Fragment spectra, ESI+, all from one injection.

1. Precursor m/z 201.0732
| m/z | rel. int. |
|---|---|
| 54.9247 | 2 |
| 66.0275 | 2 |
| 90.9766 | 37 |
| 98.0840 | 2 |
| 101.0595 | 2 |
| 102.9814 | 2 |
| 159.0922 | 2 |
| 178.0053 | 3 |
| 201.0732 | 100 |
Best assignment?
Ion formula probably C7H14NaO5+. This scan alone may not settle the call. Observed at 470 s.

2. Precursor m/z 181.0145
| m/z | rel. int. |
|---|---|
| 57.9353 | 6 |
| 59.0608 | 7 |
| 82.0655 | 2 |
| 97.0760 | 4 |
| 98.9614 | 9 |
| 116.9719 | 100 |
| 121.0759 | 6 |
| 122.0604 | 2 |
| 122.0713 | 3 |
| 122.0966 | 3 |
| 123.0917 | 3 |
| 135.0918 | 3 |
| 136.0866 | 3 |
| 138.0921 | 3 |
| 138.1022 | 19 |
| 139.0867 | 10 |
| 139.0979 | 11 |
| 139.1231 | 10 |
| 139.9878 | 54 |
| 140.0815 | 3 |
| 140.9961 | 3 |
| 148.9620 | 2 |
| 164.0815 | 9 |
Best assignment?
Probably not a sample metabolite as such: nickel adduct ion, NiC6H9N3+. Observed at 470 s.

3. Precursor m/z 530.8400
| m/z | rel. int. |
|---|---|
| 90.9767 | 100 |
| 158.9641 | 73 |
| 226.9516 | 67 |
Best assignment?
Probably not a sample metabolite as such: salt cluster ion, C5H9O12Cl2Na7K+. Observed at 471 s.

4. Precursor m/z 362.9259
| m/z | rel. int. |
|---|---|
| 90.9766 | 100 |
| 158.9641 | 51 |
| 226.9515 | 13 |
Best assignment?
Probably not a sample metabolite as such: salt cluster ion, C5H5O10Na6+. Observed at 475 s.

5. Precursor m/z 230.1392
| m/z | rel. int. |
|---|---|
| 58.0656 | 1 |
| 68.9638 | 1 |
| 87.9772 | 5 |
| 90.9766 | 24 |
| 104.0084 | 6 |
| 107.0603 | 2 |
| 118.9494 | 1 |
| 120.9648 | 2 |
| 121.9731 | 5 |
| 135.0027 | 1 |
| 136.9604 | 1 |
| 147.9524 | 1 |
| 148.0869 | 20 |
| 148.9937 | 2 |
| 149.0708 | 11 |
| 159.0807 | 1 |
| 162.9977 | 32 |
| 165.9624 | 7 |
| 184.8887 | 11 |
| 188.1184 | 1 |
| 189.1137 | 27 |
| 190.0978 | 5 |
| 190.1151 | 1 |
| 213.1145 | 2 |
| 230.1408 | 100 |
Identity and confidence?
Ion formula probably C12H16N5+. This scan alone may not settle the call. Observed at 475 s.

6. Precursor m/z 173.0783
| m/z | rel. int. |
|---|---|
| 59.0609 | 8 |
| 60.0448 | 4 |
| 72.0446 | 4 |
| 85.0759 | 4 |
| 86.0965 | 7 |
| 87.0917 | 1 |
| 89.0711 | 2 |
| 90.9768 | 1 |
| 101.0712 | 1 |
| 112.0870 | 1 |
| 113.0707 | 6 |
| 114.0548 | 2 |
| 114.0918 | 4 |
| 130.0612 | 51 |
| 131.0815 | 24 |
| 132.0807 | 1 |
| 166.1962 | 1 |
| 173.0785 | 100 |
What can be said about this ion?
Low-mass fragments fit 131.0815 C5H11N2O2+, 113.0707 C5H9N2O+. No formula scored well. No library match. Observed at 476 s.

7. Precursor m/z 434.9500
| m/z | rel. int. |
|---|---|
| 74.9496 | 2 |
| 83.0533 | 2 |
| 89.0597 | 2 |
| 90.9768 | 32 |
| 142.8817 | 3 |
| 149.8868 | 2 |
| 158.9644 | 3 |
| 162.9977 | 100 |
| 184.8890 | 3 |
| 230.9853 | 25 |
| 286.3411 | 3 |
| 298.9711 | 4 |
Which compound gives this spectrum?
Likely inorganic or metal-containing ion. Observed at 476 s.

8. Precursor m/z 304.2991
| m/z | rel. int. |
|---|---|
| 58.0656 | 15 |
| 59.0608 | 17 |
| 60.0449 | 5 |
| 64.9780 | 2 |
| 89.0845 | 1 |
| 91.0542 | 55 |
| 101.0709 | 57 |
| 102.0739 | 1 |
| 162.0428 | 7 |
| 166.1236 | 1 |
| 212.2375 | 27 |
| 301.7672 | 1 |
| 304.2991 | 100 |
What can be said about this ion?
Ion formula C21H38N+; adduct and structure open. Likely class: Benzene and substituted derivatives. Observed at 476 s.
Annotated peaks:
304.2991 C21H38N+ (precursor)
212.2375 C14H30N+ (loss of C7H8)
91.0542 C7H7+
58.0656 C3H8N+

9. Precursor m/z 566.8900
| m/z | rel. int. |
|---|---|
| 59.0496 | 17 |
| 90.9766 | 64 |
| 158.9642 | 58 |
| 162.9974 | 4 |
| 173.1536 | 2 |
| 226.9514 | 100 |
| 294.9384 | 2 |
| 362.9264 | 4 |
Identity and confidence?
Likely inorganic or metal-containing ion. Observed at 478 s.

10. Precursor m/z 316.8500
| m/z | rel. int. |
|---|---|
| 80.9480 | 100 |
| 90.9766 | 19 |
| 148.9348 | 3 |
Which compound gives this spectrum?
Likely inorganic or metal-containing ion. Observed at 480 s.

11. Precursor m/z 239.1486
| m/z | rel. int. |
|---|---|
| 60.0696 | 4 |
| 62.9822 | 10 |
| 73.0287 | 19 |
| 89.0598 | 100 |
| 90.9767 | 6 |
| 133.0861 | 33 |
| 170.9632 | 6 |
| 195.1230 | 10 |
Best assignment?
Likely pentaethylene glycol, OCCOCCOCCOCCOCCO (C10H22O6, [M+H]+). Likely class: Organooxygen compounds. Observed at 480 s.
Annotated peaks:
195.1230 C8H19O5+ (loss of C2H4O)
133.0861 C6H13O3+ from *CCOCCOCCO
89.0598 C4H9O2+ from *CCOCCO
73.0287 C3H5O2+
Chance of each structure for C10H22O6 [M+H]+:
pentaethylene glycol, OCCOCCOCCOCCOCCO 0.86
something else 0.14

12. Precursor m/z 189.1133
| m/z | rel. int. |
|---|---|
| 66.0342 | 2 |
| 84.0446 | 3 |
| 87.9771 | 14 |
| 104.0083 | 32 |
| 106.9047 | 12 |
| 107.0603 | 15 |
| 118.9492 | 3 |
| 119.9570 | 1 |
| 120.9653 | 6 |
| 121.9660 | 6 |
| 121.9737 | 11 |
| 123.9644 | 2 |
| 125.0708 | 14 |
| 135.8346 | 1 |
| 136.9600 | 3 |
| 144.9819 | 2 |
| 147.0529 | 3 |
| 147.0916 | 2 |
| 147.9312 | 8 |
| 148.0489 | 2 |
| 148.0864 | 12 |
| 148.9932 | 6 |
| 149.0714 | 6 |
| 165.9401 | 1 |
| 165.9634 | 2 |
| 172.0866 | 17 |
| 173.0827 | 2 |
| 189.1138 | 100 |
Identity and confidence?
Ion formula probably C10H13N4+. Observed at 482 s.

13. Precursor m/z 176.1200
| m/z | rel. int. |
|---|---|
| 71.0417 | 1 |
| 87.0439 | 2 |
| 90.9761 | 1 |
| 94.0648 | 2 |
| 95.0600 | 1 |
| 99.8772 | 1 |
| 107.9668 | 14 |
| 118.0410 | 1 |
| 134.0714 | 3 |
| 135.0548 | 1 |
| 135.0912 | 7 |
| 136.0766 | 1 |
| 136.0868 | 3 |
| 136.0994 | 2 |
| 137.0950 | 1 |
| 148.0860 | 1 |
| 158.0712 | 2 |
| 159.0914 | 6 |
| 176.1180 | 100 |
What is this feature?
Ion formula probably C10H14N3+. Observed at 483 s.
Annotated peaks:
176.1180 C10H14N3+ (precursor)
159.0914 C10H11N2+ (loss of NH3)
148.0860 C8H10N3+ (loss of C2H4)
136.0994 C8H12N2+•
136.0868 C7H10N3+ (loss of C3H4)
135.0912 C8H11N2+ (loss of C2H3N)
134.0714 C7H8N3+ (loss of C3H6)
95.0600 C5H7N2+ (loss of C5H7N)
94.0648 C6H8N+ (loss of C4H6N2)

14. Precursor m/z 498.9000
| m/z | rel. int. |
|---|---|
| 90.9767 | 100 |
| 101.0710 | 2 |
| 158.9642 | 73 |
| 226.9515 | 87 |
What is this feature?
Probably not a sample metabolite as such: salt cluster ion, C7H3O10F6Na6+. Observed at 484 s.

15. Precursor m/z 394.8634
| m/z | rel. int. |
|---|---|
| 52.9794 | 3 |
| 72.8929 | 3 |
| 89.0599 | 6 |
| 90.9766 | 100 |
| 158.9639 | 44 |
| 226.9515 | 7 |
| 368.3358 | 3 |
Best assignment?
Likely inorganic or metal-containing ion. Observed at 485 s.

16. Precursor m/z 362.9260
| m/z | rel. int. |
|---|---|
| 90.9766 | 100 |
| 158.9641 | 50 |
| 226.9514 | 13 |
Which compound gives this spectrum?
Probably not a sample metabolite as such: salt cluster ion, C5H5O10Na6+. Observed at 486 s.

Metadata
Source given for the study: environmental samples
Mass spectrometer: Q Exactive
Preparation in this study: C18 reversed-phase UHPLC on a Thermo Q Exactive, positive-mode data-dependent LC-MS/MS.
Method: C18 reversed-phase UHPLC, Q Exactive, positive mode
Data set: EMP 500 Metabolomics
